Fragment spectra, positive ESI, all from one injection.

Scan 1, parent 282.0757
112.0494 / 57, 128.0730 / 56, 136.0610 / 239, 136.0745 / 185, 144.0661 / 97, 146.0822 / 138, 182.0596 / 462 "C12H8NO+ (loss of C4H4O3)", 183.0633 / 67, 210.0543 / 898 "C13H8NO2+ (loss of C3H4O2)", 210.0905 / 471 "C14H12NO+ (loss of C2O3)", 211.0570 / 85, 211.0958 / 118, 230.1016 / 64, 238.0852 / 1000 "C15H12NO2+ (loss of CO2)", 239.0895 / 144, 248.1095 / 59, 266.1213 / 55, 282.0768 / 750 "C16H12NO4+ precursor"
ID: Best ion formula, uncertain: C16H12NO4+. Retention time: 0.6 min.

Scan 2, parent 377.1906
86.0962 / 138 "C5H12N+", 116.0692 / 239, 120.0809 / 99 "C8H10N+", 143.1200 / 142, 151.0939 / 98, 156.1026 / 80, 166.0514 / 115 "C11H6N2+•", 173.1299 / 102, 180.1005 / 81 "C10H14NO2+ (loss of C6H15NO6)", 183.1142 / 82, 198.1120 / 227 "C10H16NO3+ (loss of C6H13NO5)", 215.1363 / 161, 216.1233 / 1000 "C10H18NO4+ (loss of C6H11NO4)", 242.1018 / 193 "C11H16NO5+ (loss of C5H13NO3)", 293.1484 / 291 "C15H21N2O4+ (loss of CH8O4)", 341.1700 / 281 "C16H25N2O6+ (loss of 2 H2O)", 342.1738 / 78, 359.1805 / 187 "C16H27N2O7+ (loss of H2O)"
ID: Ion C16H29N2O8+, likely [M+H]+ of C16H28N2O8; structure open. Class: Carboxylic acids and derivatives. Retention time: 0.7 min.
Chance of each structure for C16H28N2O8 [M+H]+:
CC(C)C(NCC(=O)C(O)C(O)C(O)CO)C(=O)N1CCCC1C(=O)O (in silico), p=0.12
not listed, p=0.88

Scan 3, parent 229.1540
70.0658 / 182 "C4H8N+ (loss of C7H13NO3)", 71.0683 / 68, 72.0831 / 218, 84.0821 / 68, 85.0275 / 51 "C4H5O2+ (loss of C7H16N2O)", 85.0390 / 97 "C3H5N2O+ (loss of C8H16O2)", 86.0969 / 544 "C5H12N+ (loss of C6H9NO3)", 96.0803 / 81 "C6H10N+ (loss of C5H11NO3)", 98.0602 / 75 "C5H8NO+ (loss of C6H13NO2)", 112.0493 / 107, 113.1079 / 103 "C6H13N2+ (loss of C5H8O3)", 116.0710 / 1000 "C5H10NO2+ (loss of C6H11NO)", 120.0803 / 94 "C8H10N+ (loss of C3H11NO3)", 141.1067 / 120, 144.0810 / 66 "C10H10N+ (loss of CH11NO3)", 156.1001 / 56, 169.0977 / 76 "C8H13N2O2+ (loss of C3H8O)", 212.0729 / 63
ID: Ion C11H21N2O3+, likely [M+H]+ of C11H20N2O3; structure open. Retention time: 0.9 min.
Chance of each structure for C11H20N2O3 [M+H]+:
Leucylproline, CC(C)CC(N)C(=O)N1CCCC1C(=O)O, p=0.15
H-Ile-Pro-OH, CCC(C)C(N)C(=O)N1CCCC1C(=O)O, p=0.04
not listed, p=0.81

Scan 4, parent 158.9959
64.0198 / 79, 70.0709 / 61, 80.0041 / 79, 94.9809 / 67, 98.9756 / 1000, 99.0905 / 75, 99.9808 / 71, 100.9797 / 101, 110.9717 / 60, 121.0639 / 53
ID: Likely inorganic or metal-containing ion. Retention time: 1.3 min.

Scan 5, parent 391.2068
86.0973 / 110, 116.0709 / 236 "C5H10NO2+", 120.0807 / 126 "C8H10N+", 136.0755 / 182 "C8H10NO+", 159.0901 / 73, 164.1076 / 176, 194.1177 / 153 "C11H16NO2+ (loss of C6H15NO6)", 212.1257 / 279, 217.1349 / 69, 229.1522 / 87, 230.1377 / 1000 "C11H20NO4+ (loss of C6H11NO4)", 231.1417 / 119, 232.1524 / 69 "C11H22NO4+ (loss of C6H9NO4)", 242.1007 / 129 "C11H16NO5+ (loss of C6H15NO3)", 307.1654 / 620 "C16H23N2O4+ (loss of CH8O4)", 355.1834 / 329 "C17H27N2O6+ (loss of 2 H2O)", 356.1916 / 92, 373.2025 / 81
ID: Ion C17H31N2O8+, likely [M+H]+ of C17H30N2O8; structure open. Retention time: 1.8 min.
Chance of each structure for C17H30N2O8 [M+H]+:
CC(C)CC(NCC(=O)C(O)C(O)C(O)CO)C(=O)N1CCCC1C(=O)O (in silico), p=0.17
CCC(C)C(NCC(=O)C(O)C(O)C(O)CO)C(=O)N1CCCC1C(=O)O (in silico), p=0.03
not listed, p=0.80

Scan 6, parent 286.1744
70.0657 / 180 "C4H8N+", 72.0815 / 111 "C4H10N+", 84.0450 / 131 "C4H6NO+", 84.0805 / 97 "C5H10N+", 86.0970 / 1000 "C5H12N+", 112.0503 / 80 "C4H6N3O+ (loss of C9H18O3)", 116.0708 / 490 "C5H10NO2+ (loss of C8H14N2O2)", 118.0850 / 67 "C5H12NO2+ (loss of C8H12N2O2)", 129.1019 / 78 "C6H13N2O+ (loss of C7H11NO3)", 130.1093 / 66, 136.0611 / 69, 143.1186 / 601, 153.0661 / 85 "C7H9N2O2+ (loss of C6H15NO2)", 171.1111 / 115, 173.0909 / 197 "C7H13N2O3+ (loss of C6H11NO)", 198.0900 / 74, 201.1205 / 101, 253.1646 / 137
ID: Ion C13H24N3O4+, likely [M+H]+ of C13H23N3O4; structure open. Class: Carboxylic acids and derivatives. Retention time: 1.9 min.
Chance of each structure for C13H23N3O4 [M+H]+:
CC(C)CC(N)C(=O)NCC(=O)N1CCCC1C(=O)O, p=0.22
Ile-Gly-Pro, CCC(C)C(N)C(=O)NCC(=O)N1CCCC1C(=O)O, p=0.16
Gly-Leu-Pro, CC(C)CC(NC(=O)CN)C(=O)N1CCCC1C(=O)O, p=0.08
Gly-Ile-Pro, CCC(C)C(NC(=O)CN)C(=O)N1CCCC1C(=O)O, p=0.08
not listed, p=0.46

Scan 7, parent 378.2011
70.0660 / 126, 72.0814 / 112 "C4H10N+", 84.0457 / 86, 86.0975 / 93, 116.0696 / 501 "C5H10NO2+", 120.0803 / 552 "C8H10N+", 121.0833 / 121, 136.0763 / 1000 "C8H10NO+", 137.0780 / 132, 171.0769 / 80 "C7H11N2O3+", 171.1502 / 92, 172.0753 / 105 "C11H10NO+", 175.0873 / 84, 196.0605 / 146 "C9H10NO4+ (loss of C10H18N2O)", 197.0625 / 113, 217.0980 / 217, 235.1440 / 352 "C13H19N2O2+ (loss of C6H9NO3)", 245.0900 / 100
ID: [M+H]+ of C19H27N3O5; a weak lead is Tyr-Val-Pro, CC(C)C(NC(=O)C(N)Cc1ccc(O)cc1)C(=O)N1CCCC1C(=O)O or something close to it. Class: Carboxylic acids and derivatives. Retention time: 1.9 min.
Chance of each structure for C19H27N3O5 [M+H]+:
Tyr-Val-Pro, CC(C)C(NC(=O)C(N)Cc1ccc(O)cc1)C(=O)N1CCCC1C(=O)O, p=0.40
Val-Tyr-Pro, CC(C)C(N)C(=O)NC(Cc1ccc(O)cc1)C(=O)N1CCCC1C(=O)O, p=0.08
not listed, p=0.52

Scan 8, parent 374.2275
86.0965 / 1000 "C5H12N+", 120.0806 / 566 "C8H10N+", 129.1042 / 126, 136.0744 / 385 "C8H10NO+", 148.0599 / 400 "C5H10NO4+", 159.0925 / 314, 171.0751 / 221 "C7H11N2O3+", 172.0793 / 149, 173.1295 / 141, 196.0595 / 385 "C9H10NO4+ (loss of C8H22N2O2)", 199.1800 / 702 "C11H23N2O+ (loss of C6H9NO5)", 200.1286 / 174 "C10H18NO3+ (loss of C7H14N2O3)", 210.0757 / 140, 212.0892 / 132, 214.0843 / 264, 217.0977 / 292, 245.0925 / 214, 261.1446 / 423 "C11H21N2O5+ (loss of C6H11NO)"
ID: Ion C17H32N3O6+, likely [M+H]+ of C17H31N3O6; structure open. Retention time: 1.9 min.
Chance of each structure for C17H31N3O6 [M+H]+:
Leu-Leu-Glu, CC(C)CC(N)C(=O)NC(CC(C)C)C(=O)NC(CCC(=O)O)C(=O)O, p=0.22
Ile-Leu-Glu, CCC(C)C(N)C(=O)NC(CC(C)C)C(=O)NC(CCC(=O)O)C(=O)O, p=0.10
Ile-Ile-Glu, CCC(C)C(N)C(=O)NC(C(=O)NC(CCC(=O)O)C(=O)O)C(C)CC, p=0.09
Leu-Ile-Glu, CCC(C)C(NC(=O)C(N)CC(C)C)C(=O)NC(CCC(=O)O)C(=O)O, p=0.03
not listed, p=0.56

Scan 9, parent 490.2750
86.0971 / 211 "C5H12N+", 116.0710 / 245 "C5H10NO2+", 164.1069 / 160 "C10H14NO+", 198.1125 / 428 "C10H16NO3+", 212.1278 / 377 "C11H18NO3+", 213.1254 / 197 "C13H15N3+•", 216.1230 / 656 "C10H18NO4+", 230.1371 / 1000 "C11H20NO4+", 234.1311 / 156, 248.1497 / 231 "C11H22NO5+", 263.1749 / 627 "C15H23N2O2+", 264.1815 / 165 "C12H26NO5+", 265.1915 / 157 "C15H25N2O2+", 291.1695 / 530, 311.1967 / 745 "C16H27N2O4+ (loss of C6H13NO5)", 329.2066 / 285 "C16H29N2O5+ (loss of C6H11NO4)", 406.2338 / 230 "C21H32N3O5+ (loss of CH8O4)", 436.2447 / 169 "C22H34N3O6+ (loss of 3 H2O)"
ID: Ion C22H40N3O9+, likely [M+H]+ of C22H39N3O9; structure open. Class: Carboxylic acids and derivatives. Retention time: 2.0 min.

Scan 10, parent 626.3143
136.0617 / 53 "C5H6N5+", 136.0743 / 46, 143.1157 / 80, 155.0797 / 48, 171.0758 / 328 "C7H11N2O3+", 171.1136 / 43, 189.0872 / 298, 268.1302 / 170 "C13H14N7+", 279.0895 / 49, 286.1389 / 1000, 287.1442 / 148, 343.1623 / 52, 350.2041 / 70, 381.1787 / 42, 456.2091 / 922, 457.2113 / 193, 624.0378 / 45, 626.3196 / 84 "C27H44N7O10+ precursor"
ID: Best ion formula, uncertain: C27H44N7O10+. Retention time: 2.1 min.

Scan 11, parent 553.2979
70.0652 / 106 "C4H8N+", 116.0708 / 96 "C5H10NO2+", 127.0849 / 96, 136.0778 / 73, 155.0802 / 136 "C7H11N2O2+", 171.0759 / 88 "C7H11N2O3+", 173.0919 / 144 "C7H13N2O3+", 211.1087 / 78, 212.1042 / 92, 268.1296 / 193, 276.1808 / 135, 286.1393 / 444 "C12H20N3O5+", 383.1918 / 1000 "C17H27N4O6+ (loss of C8H14N2O2)", 384.1953 / 148, 438.2336 / 116 "C20H32N5O6+ (loss of C5H9NO2)", 440.2144 / 294, 441.2167 / 80, 553.2982 / 170 "C25H41N6O8+ precursor"
ID: Ion C25H41N6O8+, likely [M+H]+ of C25H40N6O8; structure open. Retention time: 2.2 min.
Chance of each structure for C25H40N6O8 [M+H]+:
CC(C)CC(N)C(=O)NCC(=O)N1CCCC1C(=O)N1CC(O)CC1C(=O)NCC(=O)N1CCCC1C(=O)O (in silico), p=0.07
CCC(C)C(N)C(=O)NCC(=O)N1CCCC1C(=O)N1CC(O)CC1C(=O)NCC(=O)N1CCCC1C(=O)O (in silico), p=0.03
not listed, p=0.90

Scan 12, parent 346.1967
84.0458 / 146, 86.0969 / 1000 "C5H12N+", 118.0872 / 156, 127.0857 / 225 "C6H11N2O+", 129.1020 / 168 "C6H13N2O+", 132.1027 / 228, 136.0760 / 219 "C8H10NO+", 141.1014 / 175 "C7H13N2O+", 152.0655 / 149 "C3H10N3O4+ (loss of C12H18O2)", 156.1050 / 199, 170.0603 / 148 "C11H8NO+ (loss of C4H20N2O5)", 187.1072 / 761 "C8H15N2O3+ (loss of C7H13NO3)", 187.1430 / 139 "C9H19N2O2+ (loss of C6H9NO4)", 198.0772 / 244 "C12H10N2O+•", 201.1225 / 701 "C9H17N2O3+ (loss of C6H11NO3)", 233.1147 / 193 "C12H15N3O2+•", 238.0857 / 805, 270.1122 / 425
ID: Ion C15H28N3O6+, likely [M+H]+ of C15H27N3O6; structure open. Retention time: 2.2 min.
Chance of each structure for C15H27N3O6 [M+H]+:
Leu-Asp-Val, CC(C)CC(N)C(=O)NC(CC(=O)O)C(=O)NC(C(=O)O)C(C)C, p=0.22
Ile-Asp-Val, CCC(C)C(N)C(=O)NC(CC(=O)O)C(=O)NC(C(=O)O)C(C)C, p=0.10
Asp-Ile-Val, CCC(C)C(NC(=O)C(N)CC(=O)O)C(=O)NC(C(=O)O)C(C)C, p=0.07
Val-Asp-Ile, CCC(C)C(NC(=O)C(CC(=O)O)NC(=O)C(N)C(C)C)C(=O)O, p=0.05
Asp-Leu-Val, CC(C)CC(NC(=O)C(N)CC(=O)O)C(=O)NC(C(=O)O)C(C)C, p=0.04
not listed, p=0.52

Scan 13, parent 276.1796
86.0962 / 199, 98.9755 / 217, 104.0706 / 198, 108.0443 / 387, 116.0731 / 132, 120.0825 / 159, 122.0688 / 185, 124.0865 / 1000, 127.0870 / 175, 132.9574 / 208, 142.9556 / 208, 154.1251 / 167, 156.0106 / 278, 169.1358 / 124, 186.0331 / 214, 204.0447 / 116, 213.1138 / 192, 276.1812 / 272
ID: Low-mass fragments fit 127.0870 C6H11N2O+, 104.0706 C4H10NO2+, 86.0962 C5H12N+. Possible markers: 86.0962 (leucine or isoleucine immonium). No formula scored well. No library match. Retention time: 2.2 min.

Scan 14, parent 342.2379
70.0645 / 105 "C4H8N+", 86.0966 / 1000 "C5H12N+", 116.0704 / 667 "C5H10NO2+", 117.0726 / 97, 198.0891 / 321 "C10H14O4+•", 199.1799 / 611 "C11H23N2O+ (loss of C6H9NO3)", 210.0783 / 185, 211.0849 / 312, 212.0886 / 93, 214.0841 / 160, 224.1045 / 123 "C12H16O4+•", 226.0848 / 507, 227.1727 / 121, 229.1535 / 145 "C11H21N2O3+ (loss of C6H11NO)", 270.0812 / 94, 296.0917 / 388, 298.1421 / 210, 310.1007 / 105
ID: Ion C17H32N3O4+, likely [M+H]+ of C17H31N3O4; structure open. Retention time: 2.4 min.
Chance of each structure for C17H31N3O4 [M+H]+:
Ile-Ile-Pro, CCC(C)C(N)C(=O)NC(C(=O)N1CCCC1C(=O)O)C(C)CC, p=0.19
Leu-Ile-Pro, CCC(C)C(NC(=O)C(N)CC(C)C)C(=O)N1CCCC1C(=O)O, p=0.19
Ile-Leu-Pro, CCC(C)C(N)C(=O)NC(CC(C)C)C(=O)N1CCCC1C(=O)O, p=0.18
Leu-Leu-Pro, CC(C)CC(N)C(=O)NC(CC(C)C)C(=O)N1CCCC1C(=O)O, p=0.13
not listed, p=0.31

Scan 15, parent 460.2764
86.0962 / 326 "C5H12N+", 101.0715 / 51 "C4H9N2O+", 116.0707 / 92 "C5H10NO2+", 136.0751 / 241 "C8H10NO+", 142.1237 / 94, 143.1179 / 364 "C7H15N2O+", 171.1119 / 190 "C8H15N2O2+", 185.1674 / 75, 187.1434 / 1000 "C9H19N2O2+", 199.1425 / 49, 203.1033 / 100 "C8H15N2O4+", 215.1391 / 249 "C10H19N2O3+", 216.1420 / 51, 231.0972 / 119 "C9H15N2O5+", 246.1431 / 56 "C10H20N3O4+", 249.1608 / 79, 272.1597 / 252 "C12H22N3O4+ (loss of C8H16N2O3)", 273.1654 / 55
ID: Best ion formula, uncertain: C20H38N5O7+. Retention time: 2.4 min.

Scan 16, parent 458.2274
86.0966 / 412 "C5H12N+", 116.0711 / 149 "C5H10NO2+", 120.0803 / 97 "C8H10N+", 128.1069 / 99 "C7H14NO+", 131.1166 / 127 "C6H15N2O+", 136.0755 / 1000 "C8H10NO+", 137.0795 / 152, 143.1176 / 79 "C7H15N2O+", 187.1436 / 243 "C9H19N2O2+", 200.1382 / 122 "C9H18N3O2+", 215.1393 / 120 "C10H19N2O3+", 225.1210 / 74, 228.1347 / 77 "C10H18N3O3+", 242.1491 / 343 "C11H20N3O3+", 243.1500 / 77, 249.1603 / 354 "C14H21N2O2+", 250.1620 / 76, 295.1631 / 83 "C15H23N2O4+ (loss of C9H9NO2)"
ID: Ion C24H32N3O6+, likely [M+H]+ of C24H31N3O6; structure open. Retention time: 2.5 min.
Chance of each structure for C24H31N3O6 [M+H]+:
Tyr-Leu-Tyr, CC(C)CC(NC(=O)C(N)Cc1ccc(O)cc1)C(=O)NC(Cc1ccc(O)cc1)C(=O)O, p=0.21
Tyr-Tyr-Leu, CC(C)CC(NC(=O)C(Cc1ccc(O)cc1)NC(=O)C(N)Cc1ccc(O)cc1)C(=O)O, p=0.10
Leu-Tyr-Tyr, CC(C)CC(N)C(=O)NC(Cc1ccc(O)cc1)C(=O)NC(Cc1ccc(O)cc1)C(=O)O, p=0.10
Tyr-Ile-Tyr, CCC(C)C(NC(=O)C(N)Cc1ccc(O)cc1)C(=O)NC(Cc1ccc(O)cc1)C(=O)O, p=0.06
Ile-Tyr-Tyr, CCC(C)C(N)C(=O)NC(Cc1ccc(O)cc1)C(=O)NC(Cc1ccc(O)cc1)C(=O)O, p=0.05
not listed, p=0.48

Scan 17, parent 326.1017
70.0666 / 70, 182.0579 / 132 "C9H10O4+•", 185.1641 / 74, 196.0764 / 132, 210.0540 / 271 "C13H8NO2+ (loss of C5H8O3)", 224.0690 / 94 "C14H10NO2+ (loss of C4H6O3)", 236.0695 / 210 "C15H10NO2+ (loss of C3H6O3)", 252.0653 / 206 "C15H10NO3+ (loss of C3H6O2)", 254.0439 / 249 "C14H8NO4+ (loss of C4H8O)", 254.0804 / 93 "C15H12NO3+ (loss of C3H4O2)", 268.0615 / 106, 268.0978 / 90, 280.0616 / 319, 282.0760 / 857 "C16H12NO4+ (loss of C2H4O)", 283.0788 / 166, 296.0924 / 1000 "C17H14NO4+ (loss of CH2O)", 298.0722 / 204, 326.1024 / 651 "C18H16NO5+ precursor"
ID: Ion C18H16NO5+, likely [M+H]+ of C18H15NO5; structure open. Retention time: 2.6 min.

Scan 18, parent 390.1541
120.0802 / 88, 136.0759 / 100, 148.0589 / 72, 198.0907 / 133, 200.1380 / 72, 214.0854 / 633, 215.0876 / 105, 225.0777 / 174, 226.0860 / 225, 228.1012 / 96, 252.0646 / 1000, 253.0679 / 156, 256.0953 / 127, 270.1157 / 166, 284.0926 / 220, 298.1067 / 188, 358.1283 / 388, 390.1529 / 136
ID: Losses from the precursor: CH4O to 358.1283. Low-mass fragments fit 136.0759 C8H10NO+, 120.0802 C8H10N+. No formula scored well. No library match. Retention time: 2.7 min.

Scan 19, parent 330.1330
86.0988 / 64, 116.0694 / 55 "C5H10NO2+", 136.0630 / 51, 173.1289 / 71, 198.0905 / 1000 "C13H12NO+ (loss of C5H8O4)", 199.0960 / 127, 200.0703 / 56 "C12H10NO2+ (loss of C6H10O3)", 212.1057 / 60 "C14H14NO+ (loss of C4H6O4)", 236.0694 / 185 "C15H10NO2+ (loss of C3H10O3)", 237.0741 / 105 "C12H13O5+ (loss of C6H7N)", 240.1008 / 707 "C15H14NO2+ (loss of C3H6O3)", 241.1045 / 150, 268.0609 / 57 "C15H10NO4+ (loss of C3H10O)", 286.1429 / 333 "C17H20NO3+ (loss of CO2)", 287.1440 / 64, 296.0909 / 343 "C17H14NO4+ (loss of CH6O)", 297.0952 / 466, 298.1022 / 57
ID: Ion C18H20NO5+, likely [M+H]+ of C18H19NO5; structure open. Retention time: 2.7 min.

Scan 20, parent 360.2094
86.0975 / 458, 116.0712 / 183 "C5H10NO2+", 120.0804 / 312 "C8H10N+", 132.1038 / 113, 141.1028 / 109 "C7H13N2O+", 143.1173 / 125 "C7H15N2O+", 156.1008 / 211 "C8H14NO2+", 183.1116 / 130 "C9H15N2O2+ (loss of C7H15NO4)", 201.1234 / 1000 "C9H17N2O3+ (loss of C7H13NO3)", 212.0938 / 91, 213.1230 / 555 "C10H17N2O3+ (loss of C6H13NO3)", 217.1305 / 174, 226.0894 / 92, 238.0864 / 132, 252.0650 / 179, 296.0928 / 265, 297.0961 / 92, 328.1167 / 102
ID: Ion C16H30N3O6+, likely [M+H]+ of C16H29N3O6; structure open. A better scan would help confirm this. Retention time: 2.7 min.
Chance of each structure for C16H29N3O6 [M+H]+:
Glu-Val-Leu, CC(C)CC(NC(=O)C(NC(=O)C(N)CCC(=O)O)C(C)C)C(=O)O, p=0.09
Glu-Leu-Val, CC(C)CC(NC(=O)C(N)CCC(=O)O)C(=O)NC(C(=O)O)C(C)C, p=0.07
Glu-Val-Ile, CCC(C)C(NC(=O)C(NC(=O)C(N)CCC(=O)O)C(C)C)C(=O)O, p=0.03
Glu-Ile-Val, CCC(C)C(NC(=O)C(N)CCC(=O)O)C(=O)NC(C(=O)O)C(C)C, p=0.03
not listed, p=0.78

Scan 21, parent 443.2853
72.0810 / 134 "C4H10N+", 86.0965 / 967 "C5H12N+", 116.0704 / 552 "C5H10NO2+", 120.0802 / 1000 "C8H10N+", 121.0835 / 167, 129.1038 / 116, 142.1245 / 124, 182.0823 / 130, 185.1641 / 712 "C10H21N2O+", 187.1436 / 613 "C9H19N2O2+", 197.1285 / 969 "C10H17N2O2+", 199.1787 / 124, 213.1580 / 552 "C11H21N2O2+", 214.1600 / 246, 215.1383 / 324 "C10H19N2O3+", 229.1546 / 450 "C11H21N2O3+", 233.1642 / 311 "C14H21N2O+", 310.2148 / 258
ID: Best ion formula, uncertain: C21H39N4O6+. Another ion of the same compound would help confirm this. Retention time: 2.9 min.

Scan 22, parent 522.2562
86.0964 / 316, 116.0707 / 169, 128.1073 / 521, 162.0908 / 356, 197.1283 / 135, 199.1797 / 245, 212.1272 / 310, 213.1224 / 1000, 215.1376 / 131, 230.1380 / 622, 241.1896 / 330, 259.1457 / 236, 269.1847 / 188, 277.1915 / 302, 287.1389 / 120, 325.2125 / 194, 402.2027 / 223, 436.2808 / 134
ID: Low-mass fragments fit 128.1073 C7H14NO+, 116.0707 C5H10NO2+, 86.0964 C5H12N+. Possible markers: 86.0964 (leucine or isoleucine immonium). No formula scored well. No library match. Retention time: 2.9 min.

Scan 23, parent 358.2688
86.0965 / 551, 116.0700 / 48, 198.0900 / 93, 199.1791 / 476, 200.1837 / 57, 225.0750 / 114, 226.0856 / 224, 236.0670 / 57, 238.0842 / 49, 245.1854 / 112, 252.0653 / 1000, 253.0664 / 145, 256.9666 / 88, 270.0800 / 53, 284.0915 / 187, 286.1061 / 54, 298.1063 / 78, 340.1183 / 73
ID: Ion C18H36N3O4+, likely [M+H]+ of C18H35N3O4; structure open. Much of the strong signal is not assigned to this ion. Retention time: 3.0 min.

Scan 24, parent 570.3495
86.0955 / 250 "C5H12N+", 116.0711 / 167 "C5H10NO2+", 120.0814 / 110 "C8H10N+", 143.0806 / 95 "C6H11N2O2+", 166.0857 / 139 "C9H12NO2+", 185.1654 / 100 "C10H21N2O+", 197.1276 / 87 "C10H17N2O2+", 213.1229 / 245 "C10H17N2O3+", 215.1392 / 409 "C10H19N2O3+", 230.1141 / 129, 239.1375 / 112 "C12H19N2O3+", 243.1329 / 1000 "C11H19N2O4+", 256.1647 / 95 "C12H22N3O3+", 282.0763 / 153, 356.2179 / 467 "C17H30N3O5+", 357.2219 / 89, 455.2847 / 97 "C22H39N4O6+ (loss of C5H9NO2)", 539.2382 / 475
ID: Best ion formula, uncertain: C27H48N5O8+. This spectrum alone may not be enough to confirm it. Retention time: 3.0 min.

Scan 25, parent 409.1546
86.0963 / 360 "C5H12N+", 99.0455 / 744, 108.0433 / 285 "C6H6NO+", 116.0708 / 228 "C5H10NO2+", 120.0813 / 908 "C8H10N+", 124.0871 / 562 "C6H10N3+", 128.1080 / 219, 131.0700 / 606 "C6H11O3+", 136.0619 / 191 "C7H8N2O+•", 136.0753 / 163 "C8H10NO+", 156.0103 / 1000 "C6H6NO2S+", 186.0323 / 658, 204.0427 / 279, 213.1195 / 259 "C5H17N4O5+ (loss of C13H8S)", 260.1529 / 174, 279.0901 / 179 "C12H15N4O2S+ (loss of C6H10O3)", 286.0710 / 161 "C15H12NO5+ (loss of C3H13N3S)", 409.1529 / 567 "C18H25N4O5S+ precursor"
ID: Ion C18H25N4O5S+, likely [M+H]+ of C18H24N4O5S; structure open. Retention time: 3.1 min.

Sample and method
Organism: Pseudomonas aeruginosa
Acquired on: impact
Study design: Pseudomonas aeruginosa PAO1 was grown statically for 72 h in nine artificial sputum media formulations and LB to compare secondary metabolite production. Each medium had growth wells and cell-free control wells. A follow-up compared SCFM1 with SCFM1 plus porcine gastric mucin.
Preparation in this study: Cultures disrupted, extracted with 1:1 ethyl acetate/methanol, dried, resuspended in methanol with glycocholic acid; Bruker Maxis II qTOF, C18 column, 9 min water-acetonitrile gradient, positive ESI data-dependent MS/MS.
Sample metadata: time: 72 h; strain: PAO1; medium: Soothill artificial sputum medium; porcine gastric mucin % w/v: 0.5; setting: static 24-well plate, 37 C
Study: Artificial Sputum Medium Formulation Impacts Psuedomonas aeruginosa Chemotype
Tags: artificial sputum medium, ASM, Biofilm
